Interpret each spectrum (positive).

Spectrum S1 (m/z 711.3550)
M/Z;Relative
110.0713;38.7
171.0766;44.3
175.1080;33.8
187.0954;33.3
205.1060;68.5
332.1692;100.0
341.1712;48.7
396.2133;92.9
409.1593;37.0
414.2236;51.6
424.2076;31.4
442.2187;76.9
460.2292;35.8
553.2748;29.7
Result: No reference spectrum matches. No confident formula. Fragments with one fitting formula: 171.0766 C7H11N2O3+, 110.0713 C5H8N3+. Commonly read as 110.0713 (histidine immonium), though other structures fit. Retention time: 224 s.

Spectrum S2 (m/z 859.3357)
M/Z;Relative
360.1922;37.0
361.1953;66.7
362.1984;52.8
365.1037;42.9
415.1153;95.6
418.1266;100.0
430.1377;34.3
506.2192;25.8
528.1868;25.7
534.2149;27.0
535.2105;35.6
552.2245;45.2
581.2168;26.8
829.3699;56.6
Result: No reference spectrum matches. No confident formula. Retention time: 225 s.

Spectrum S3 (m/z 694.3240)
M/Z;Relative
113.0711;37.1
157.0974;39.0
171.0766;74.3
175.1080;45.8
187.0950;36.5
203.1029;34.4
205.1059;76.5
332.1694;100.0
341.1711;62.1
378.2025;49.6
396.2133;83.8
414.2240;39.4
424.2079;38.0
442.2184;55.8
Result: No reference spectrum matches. No confident formula. Fragments with one fitting formula: 171.0766 C7H11N2O3+, 157.0974 C7H13N2O2+, 113.0711 C5H9N2O+. Retention time: 227 s.

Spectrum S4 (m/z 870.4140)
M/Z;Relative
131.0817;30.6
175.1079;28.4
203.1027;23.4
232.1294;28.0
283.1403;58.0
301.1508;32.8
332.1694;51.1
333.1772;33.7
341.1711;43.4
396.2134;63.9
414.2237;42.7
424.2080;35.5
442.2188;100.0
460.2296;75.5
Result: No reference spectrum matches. No confident formula. Fragments with one fitting formula: 131.0817 C5H11N2O2+. Retention time: 236 s.

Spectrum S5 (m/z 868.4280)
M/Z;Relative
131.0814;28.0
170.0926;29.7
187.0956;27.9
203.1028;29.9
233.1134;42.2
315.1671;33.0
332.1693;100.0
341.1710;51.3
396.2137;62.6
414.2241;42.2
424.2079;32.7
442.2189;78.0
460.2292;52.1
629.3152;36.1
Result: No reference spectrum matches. No confident formula. Fragments with one fitting formula: 170.0926 C7H12N3O2+, 131.0814 C5H11N2O2+. Retention time: 246 s.

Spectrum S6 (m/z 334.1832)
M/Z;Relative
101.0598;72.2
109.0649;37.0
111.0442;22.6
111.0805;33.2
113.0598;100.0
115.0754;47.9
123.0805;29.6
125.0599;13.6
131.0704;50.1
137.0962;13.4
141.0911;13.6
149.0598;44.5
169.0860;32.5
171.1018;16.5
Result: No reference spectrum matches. No confident formula. Fragments with one fitting formula: 131.0704 C6H11O3+, 123.0805 C8H11O+, 115.0754 C6H11O2+, 113.0598 C6H9O2+, 111.0805 C7H11O+, 111.0442 C6H7O2+, 109.0649 C7H9O+, 101.0598 C5H9O2+. Retention time: 269 s.

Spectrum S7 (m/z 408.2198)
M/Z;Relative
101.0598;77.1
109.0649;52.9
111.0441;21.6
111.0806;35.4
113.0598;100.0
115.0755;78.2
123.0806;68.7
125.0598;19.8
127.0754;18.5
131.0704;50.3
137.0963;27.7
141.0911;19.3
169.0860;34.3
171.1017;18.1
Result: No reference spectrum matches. Candidate ion formulas, none certain: C22H34NO4S+ 0.79. Top candidate: [M+H]+ of C22H33NO4S. If C22H34NO4S+: assigned ions: 131.0704 C6H11O3+, 123.0806 C8H11O+, 115.0755 C6H11O2+, 113.0598 C6H9O2+, 109.0649 C7H9O+, 101.0598 C5H9O2+. Retention time: 344 s.

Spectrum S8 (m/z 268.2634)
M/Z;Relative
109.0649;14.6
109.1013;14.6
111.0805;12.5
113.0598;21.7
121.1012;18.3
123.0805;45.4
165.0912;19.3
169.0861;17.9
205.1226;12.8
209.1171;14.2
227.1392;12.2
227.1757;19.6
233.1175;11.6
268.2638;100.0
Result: Peaks explained: 123.0805 C8H11O+, 121.1012 C9H13+, 109.1013 C8H13+, 109.0649 C7H9O+. Ion formula probably C17H34NO+. Retention time: 365 s.

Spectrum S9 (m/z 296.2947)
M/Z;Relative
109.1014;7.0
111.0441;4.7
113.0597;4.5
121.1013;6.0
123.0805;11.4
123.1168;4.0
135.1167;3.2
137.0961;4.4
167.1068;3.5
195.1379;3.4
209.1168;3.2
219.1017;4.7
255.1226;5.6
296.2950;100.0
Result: Main product ions: 137.0961 C9H13O+, 135.1167 C10H15+, 123.1168 C9H15+, 123.0805 C8H11O+, 121.1013 C9H13+, 109.1014 C8H13+. Ion formula probably C19H38NO+. Retention time: 414 s.

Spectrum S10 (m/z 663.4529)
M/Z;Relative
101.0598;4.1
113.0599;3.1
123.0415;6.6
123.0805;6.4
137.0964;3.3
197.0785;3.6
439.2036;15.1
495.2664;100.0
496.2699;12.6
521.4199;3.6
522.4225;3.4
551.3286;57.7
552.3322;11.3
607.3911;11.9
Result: Likely Tris(2,4-di-tert-butylphenyl)phosphate, CC(C)(C)c1ccc(OP(=O)(Oc2ccc(C(C)(C)C)cc2C(C)(C)C)Oc2ccc(C(C)(C)C)cc2C(C)(C)C)c(C(C)(C)C)c1 (C42H63O4P, [M+H]+). Class: Organic phosphoric acids and derivatives. Retention time: 492 s.
Ranked candidates for C42H63O4P [M+H]+: Tris(2,4-di-tert-butylphenyl)phosphate, CC(C)(C)c1ccc(OP(=O)(Oc2ccc(C(C)(C)C)cc2C(C)(C)C)Oc2ccc(C(C)(C)C)cc2C(C)(C)C)c(C(C)(C)C)c1 80%; none of these 20%

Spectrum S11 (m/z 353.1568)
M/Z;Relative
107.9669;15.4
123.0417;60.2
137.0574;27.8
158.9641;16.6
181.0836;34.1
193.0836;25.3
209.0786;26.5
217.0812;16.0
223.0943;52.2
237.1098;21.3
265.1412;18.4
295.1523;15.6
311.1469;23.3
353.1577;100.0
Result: Ion formula probably C16H26NaO7+. Retention time: 645 s.

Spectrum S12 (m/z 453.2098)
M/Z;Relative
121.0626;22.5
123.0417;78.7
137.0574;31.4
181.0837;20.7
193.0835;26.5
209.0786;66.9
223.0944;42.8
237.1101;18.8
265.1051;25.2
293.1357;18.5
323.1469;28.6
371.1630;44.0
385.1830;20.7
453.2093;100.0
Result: Fragment formulas: 323.1469 C15H24NaO6+, 223.0944 C10H16NaO4+, 209.0786 C9H14NaO4+, 193.0835 C9H14NaO3+, 137.0574 C6H10NaO2+, 123.0417 C5H8NaO2+. Ion C21H34NaO9+, likely [M+Na]+ of C21H34O9; structure open. Retention time: 646 s.

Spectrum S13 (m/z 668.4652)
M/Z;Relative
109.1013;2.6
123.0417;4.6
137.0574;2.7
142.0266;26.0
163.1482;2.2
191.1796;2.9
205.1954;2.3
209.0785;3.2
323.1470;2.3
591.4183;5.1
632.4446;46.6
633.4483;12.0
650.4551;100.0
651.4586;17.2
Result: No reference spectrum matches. No confident formula. Mass differences fit H2O to 650.4551, 2 H2O to 632.4446. Retention time: 649 s.

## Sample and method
Sample origin: Paraburkholderia sp. GV073
MS platform: Q Exactive
Material: culture supernatant
Medium: R2A
Method: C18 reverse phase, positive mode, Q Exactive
Extract: methanol-water (1:1)
Strain: Paraburkholderia sp. GV073
Data set: Populus trees 153 microbial isolates
MassIVE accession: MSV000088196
